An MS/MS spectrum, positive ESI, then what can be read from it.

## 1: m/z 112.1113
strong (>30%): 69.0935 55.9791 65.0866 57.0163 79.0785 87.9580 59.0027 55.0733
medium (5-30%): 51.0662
Ion formula probably C7H14N+. Some main peaks are unassigned, so the spectrum may be mixed. It comes off at 0.5 min.

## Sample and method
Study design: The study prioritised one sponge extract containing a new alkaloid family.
Method: UPLC-QTOF MS/MS, Agilent 6545
Run type: standard
Dataset: Marine Specimens Lab
MassIVE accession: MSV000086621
